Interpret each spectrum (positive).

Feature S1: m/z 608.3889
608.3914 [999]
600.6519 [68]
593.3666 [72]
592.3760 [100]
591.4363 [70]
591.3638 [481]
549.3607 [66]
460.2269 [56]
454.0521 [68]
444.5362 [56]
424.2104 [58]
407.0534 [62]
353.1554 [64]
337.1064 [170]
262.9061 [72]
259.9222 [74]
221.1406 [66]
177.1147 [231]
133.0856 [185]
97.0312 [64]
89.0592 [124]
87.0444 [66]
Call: Losses from the precursor: NH3 to 591.3638. Low-mass fragments fit 89.0592 C4H9O2+, 87.0444 C4H7O2+. Commonly read as 89.0592 (polyethylene glycol unit), though other structures fit. Retention time: 2.8 min.

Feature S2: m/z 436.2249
436.2276 [304] C25H30N3O4+ precursor
434.0446 [111]
421.2311 [107]
419.2541 [111]
419.1802 [118]
396.2289 [111]
370.0898 [145]
348.1302 [142]
347.1370 [190] C21H19N2O3+ (C4H11NO lost)
293.2106 [124]
292.2019 [546]
275.1768 [107] C16H23N2O2+
274.2055 [183]
265.0900 [114]
240.0949 [173]
237.1430 [121]
215.0576 [221]
204.1013 [633] C12H14NO2+
156.0756 [131] C6H10N3O2+
148.0508 [131]
147.0446 [999] C9H7O2+
119.0503 [166] C8H7O+
Call: The ion is C25H30N3O4+. This scan alone may not settle the call. Retention time: 2.8 min.

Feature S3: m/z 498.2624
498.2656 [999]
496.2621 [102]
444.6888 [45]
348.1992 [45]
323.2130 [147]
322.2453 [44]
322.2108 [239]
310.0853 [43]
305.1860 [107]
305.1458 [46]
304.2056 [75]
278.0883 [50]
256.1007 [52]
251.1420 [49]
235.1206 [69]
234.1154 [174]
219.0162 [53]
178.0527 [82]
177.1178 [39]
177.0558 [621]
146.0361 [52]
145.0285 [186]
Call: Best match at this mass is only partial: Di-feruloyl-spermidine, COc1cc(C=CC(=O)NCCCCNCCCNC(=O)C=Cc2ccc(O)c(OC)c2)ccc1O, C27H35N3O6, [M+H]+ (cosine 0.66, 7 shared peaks). Retention time: 2.9 min.

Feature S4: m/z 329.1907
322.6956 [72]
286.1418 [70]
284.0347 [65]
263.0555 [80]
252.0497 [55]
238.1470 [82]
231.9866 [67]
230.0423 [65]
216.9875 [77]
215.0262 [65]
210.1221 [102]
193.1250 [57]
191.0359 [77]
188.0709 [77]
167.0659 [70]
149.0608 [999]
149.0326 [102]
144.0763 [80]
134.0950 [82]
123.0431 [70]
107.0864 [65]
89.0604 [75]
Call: Low-mass fragments fit 107.0864 C8H11+, 89.0604 C4H9O2+. Retention time: 2.9 min.

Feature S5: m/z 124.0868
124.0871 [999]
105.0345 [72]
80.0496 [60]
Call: Tentative composition C6H10N3+. This scan alone may not settle the call. Retention time: 2.9 min.

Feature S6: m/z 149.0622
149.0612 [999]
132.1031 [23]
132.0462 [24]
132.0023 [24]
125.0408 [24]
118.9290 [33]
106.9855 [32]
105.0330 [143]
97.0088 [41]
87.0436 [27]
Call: Low-mass fragments fit 87.0436 C4H7O2+. Retention time: 2.9 min.

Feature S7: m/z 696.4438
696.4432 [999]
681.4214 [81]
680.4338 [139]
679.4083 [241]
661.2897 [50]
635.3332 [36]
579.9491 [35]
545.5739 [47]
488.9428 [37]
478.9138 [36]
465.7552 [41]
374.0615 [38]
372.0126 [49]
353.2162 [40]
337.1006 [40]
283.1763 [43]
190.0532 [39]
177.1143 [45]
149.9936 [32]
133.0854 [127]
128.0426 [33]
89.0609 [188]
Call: Tentative composition C30H66NO16+. This scan alone may not settle the call. Retention time: 2.9 min.

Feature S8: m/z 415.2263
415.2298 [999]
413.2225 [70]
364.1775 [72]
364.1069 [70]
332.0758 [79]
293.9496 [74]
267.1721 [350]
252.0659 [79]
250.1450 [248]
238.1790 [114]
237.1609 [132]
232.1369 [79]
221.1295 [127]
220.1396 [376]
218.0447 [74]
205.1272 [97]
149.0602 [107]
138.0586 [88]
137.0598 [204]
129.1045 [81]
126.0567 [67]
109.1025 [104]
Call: Low-mass fragments fit 109.1025 C8H13+. Retention time: 3.0 min.

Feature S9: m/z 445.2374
445.2361 [999] C24H33N2O6+ precursor
415.2539 [25]
411.1898 [27] C23H27N2O5+ (CH6O lost)
407.0612 [27]
383.1038 [22]
326.1569 [25]
275.0287 [27] C12H7N2O6+
268.1773 [52]
267.1722 [550] C14H23N2O3+
253.1933 [22] C19H25+
252.1429 [22]
251.1441 [97]
250.1429 [380] C14H20NO3+
250.0859 [40]
193.0914 [32]
180.0756 [35]
179.0779 [25]
156.0630 [23]
138.0655 [48]
137.0604 [399] C8H9O2+
81.0325 [22]
76.9874 [42] CHO4+
Call: Tentative composition C24H33N2O6+. This scan alone may not settle the call. Retention time: 3.1 min.
Chance of each structure for C24H32N2O6 [M+H]+: JBIR-94, COc1cc(CCC(=O)NCCCCNC(=O)CCc2ccc(O)c(OC)c2)ccc1O, p=0.31; none of these, p=0.69

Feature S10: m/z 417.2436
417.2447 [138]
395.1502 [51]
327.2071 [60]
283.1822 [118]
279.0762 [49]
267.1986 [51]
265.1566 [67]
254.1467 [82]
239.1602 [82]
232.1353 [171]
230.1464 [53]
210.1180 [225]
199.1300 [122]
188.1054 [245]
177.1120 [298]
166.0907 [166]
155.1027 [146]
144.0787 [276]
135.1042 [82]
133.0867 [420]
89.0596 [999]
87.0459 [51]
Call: Low-mass fragments fit 133.0867 C6H13O3+, 89.0596 C4H9O2+. Commonly read as 133.0867 (polyethylene glycol unit), 89.0596 (polyethylene glycol unit), though other structures fit. Retention time: 3.1 min.

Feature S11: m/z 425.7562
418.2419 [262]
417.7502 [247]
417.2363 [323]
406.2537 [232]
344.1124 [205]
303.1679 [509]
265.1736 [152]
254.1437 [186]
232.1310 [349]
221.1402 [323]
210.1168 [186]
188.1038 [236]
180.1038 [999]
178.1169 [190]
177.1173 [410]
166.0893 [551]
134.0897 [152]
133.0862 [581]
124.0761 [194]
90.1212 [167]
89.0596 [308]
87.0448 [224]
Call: Low-mass fragments fit 89.0596 C4H9O2+, 87.0448 C4H7O2+. Commonly read as 89.0596 (polyethylene glycol unit), though other structures fit. Retention time: 3.1 min.

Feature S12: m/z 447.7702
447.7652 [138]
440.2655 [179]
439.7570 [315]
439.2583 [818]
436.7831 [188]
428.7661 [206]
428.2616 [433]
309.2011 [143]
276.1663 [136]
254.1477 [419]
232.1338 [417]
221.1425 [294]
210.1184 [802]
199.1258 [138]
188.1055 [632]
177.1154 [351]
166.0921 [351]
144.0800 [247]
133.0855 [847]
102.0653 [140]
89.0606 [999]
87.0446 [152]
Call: Low-mass fragments fit 102.0653 C3H8N3O+, 89.0606 C4H9O2+, 87.0446 C4H7O2+. Commonly read as 89.0606 (polyethylene glycol unit), though other structures fit. Retention time: 3.2 min.

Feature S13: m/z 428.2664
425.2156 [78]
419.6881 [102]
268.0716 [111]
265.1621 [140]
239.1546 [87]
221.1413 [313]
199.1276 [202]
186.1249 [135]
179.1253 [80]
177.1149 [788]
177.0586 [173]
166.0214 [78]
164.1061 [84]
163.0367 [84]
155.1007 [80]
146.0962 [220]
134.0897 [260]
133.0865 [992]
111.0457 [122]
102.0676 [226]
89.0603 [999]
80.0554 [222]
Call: Low-mass fragments fit 146.0962 C10H12N+, 89.0603 C4H9O2+. Commonly read as 89.0603 (polyethylene glycol unit), though other structures fit. Retention time: 3.2 min.

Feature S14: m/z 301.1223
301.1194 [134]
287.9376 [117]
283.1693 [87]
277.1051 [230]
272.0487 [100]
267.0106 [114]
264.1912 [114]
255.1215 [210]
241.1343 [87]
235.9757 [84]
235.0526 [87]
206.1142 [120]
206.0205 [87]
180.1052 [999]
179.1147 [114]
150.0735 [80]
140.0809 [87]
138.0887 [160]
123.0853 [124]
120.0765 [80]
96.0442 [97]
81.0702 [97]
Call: Low-mass fragments fit 81.0702 C6H9+. Retention time: 3.2 min.

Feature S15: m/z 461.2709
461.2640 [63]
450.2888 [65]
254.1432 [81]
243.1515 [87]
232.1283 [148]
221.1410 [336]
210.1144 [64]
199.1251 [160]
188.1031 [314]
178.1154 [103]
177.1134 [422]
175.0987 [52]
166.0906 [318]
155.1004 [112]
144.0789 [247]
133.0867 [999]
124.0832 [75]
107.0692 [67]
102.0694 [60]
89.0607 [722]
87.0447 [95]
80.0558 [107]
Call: Low-mass fragments fit 133.0867 C6H13O3+, 107.0692 C4H11O3+, 89.0607 C4H9O2+, 87.0447 C4H7O2+. Commonly read as 133.0867 (polyethylene glycol unit), 89.0607 (polyethylene glycol unit), though other structures fit. Retention time: 3.2 min.

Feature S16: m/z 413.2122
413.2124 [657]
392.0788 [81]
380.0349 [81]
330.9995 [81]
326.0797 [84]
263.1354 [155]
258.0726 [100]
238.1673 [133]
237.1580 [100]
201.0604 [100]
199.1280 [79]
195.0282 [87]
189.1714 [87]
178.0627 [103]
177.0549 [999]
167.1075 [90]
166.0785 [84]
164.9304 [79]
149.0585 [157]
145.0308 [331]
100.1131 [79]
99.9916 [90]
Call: Low-mass fragments fit 100.1131 C6H14N+. Retention time: 3.2 min.

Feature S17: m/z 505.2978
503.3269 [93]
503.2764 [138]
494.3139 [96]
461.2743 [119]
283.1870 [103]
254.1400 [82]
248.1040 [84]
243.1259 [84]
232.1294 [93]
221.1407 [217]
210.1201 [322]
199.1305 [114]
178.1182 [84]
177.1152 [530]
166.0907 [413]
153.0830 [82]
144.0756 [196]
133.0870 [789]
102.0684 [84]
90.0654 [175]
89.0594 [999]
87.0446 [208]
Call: Low-mass fragments fit 144.0756 C5H10N3O2+, 89.0594 C4H9O2+, 87.0446 C4H7O2+. Commonly read as 89.0594 (polyethylene glycol unit), though other structures fit. Retention time: 3.3 min.

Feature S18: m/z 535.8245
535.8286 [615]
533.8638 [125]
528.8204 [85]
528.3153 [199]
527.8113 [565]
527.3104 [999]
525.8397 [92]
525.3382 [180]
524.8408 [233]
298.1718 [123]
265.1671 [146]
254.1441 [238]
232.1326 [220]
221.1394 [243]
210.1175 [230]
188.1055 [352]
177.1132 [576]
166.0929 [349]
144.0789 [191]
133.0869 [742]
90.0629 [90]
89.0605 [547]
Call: Low-mass fragments fit 89.0605 C4H9O2+. Commonly read as 89.0605 (polyethylene glycol unit), though other structures fit. Retention time: 3.4 min.

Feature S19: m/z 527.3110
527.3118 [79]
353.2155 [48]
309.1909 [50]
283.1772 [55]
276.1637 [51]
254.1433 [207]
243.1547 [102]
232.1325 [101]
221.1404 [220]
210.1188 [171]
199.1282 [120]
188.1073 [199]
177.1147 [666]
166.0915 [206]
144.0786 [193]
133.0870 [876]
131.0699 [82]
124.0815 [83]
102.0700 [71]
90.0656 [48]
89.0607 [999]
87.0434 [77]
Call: Low-mass fragments fit 89.0607 C4H9O2+, 87.0434 C4H7O2+. Commonly read as 89.0607 (polyethylene glycol unit), though other structures fit. Retention time: 3.4 min.

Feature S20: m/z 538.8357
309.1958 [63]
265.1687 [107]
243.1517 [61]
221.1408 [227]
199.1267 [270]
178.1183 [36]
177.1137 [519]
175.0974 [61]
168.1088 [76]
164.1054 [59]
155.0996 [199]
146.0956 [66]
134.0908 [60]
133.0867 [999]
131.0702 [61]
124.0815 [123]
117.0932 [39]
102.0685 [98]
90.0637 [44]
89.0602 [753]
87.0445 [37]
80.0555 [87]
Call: Low-mass fragments fit 133.0867 C6H13O3+, 89.0602 C4H9O2+. Commonly read as 133.0867 (polyethylene glycol unit), 89.0602 (polyethylene glycol unit), though other structures fit. Retention time: 3.4 min.

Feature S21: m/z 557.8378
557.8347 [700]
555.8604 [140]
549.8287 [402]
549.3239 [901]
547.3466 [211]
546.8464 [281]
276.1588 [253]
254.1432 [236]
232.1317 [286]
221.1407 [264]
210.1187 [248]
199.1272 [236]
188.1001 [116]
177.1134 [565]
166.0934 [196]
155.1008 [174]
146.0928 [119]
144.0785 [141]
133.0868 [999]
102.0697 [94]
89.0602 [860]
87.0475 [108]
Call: Low-mass fragments fit 89.0602 C4H9O2+. Commonly read as 89.0602 (polyethylene glycol unit), though other structures fit. Retention time: 3.4 min.

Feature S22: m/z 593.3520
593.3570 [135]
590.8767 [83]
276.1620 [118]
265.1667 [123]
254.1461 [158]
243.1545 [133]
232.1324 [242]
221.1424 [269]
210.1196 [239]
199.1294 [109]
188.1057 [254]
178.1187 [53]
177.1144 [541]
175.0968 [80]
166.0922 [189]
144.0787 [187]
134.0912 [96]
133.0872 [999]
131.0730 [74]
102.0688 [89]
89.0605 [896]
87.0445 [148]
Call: Low-mass fragments fit 89.0605 C4H9O2+, 87.0445 C4H7O2+. Commonly read as 89.0605 (polyethylene glycol unit), though other structures fit. Retention time: 3.5 min.

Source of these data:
Sample origin: Homo sapiens
Instrument: impact
Study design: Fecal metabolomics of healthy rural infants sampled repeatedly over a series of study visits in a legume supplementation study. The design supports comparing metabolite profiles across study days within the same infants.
This injection: time: day 6; method: C18 reverse phase, ESI positive, Maxis Impact HD; extract: ethanol-water (9:1); material: feces; clinical group: healthy
Data set: Malawi Legume Study
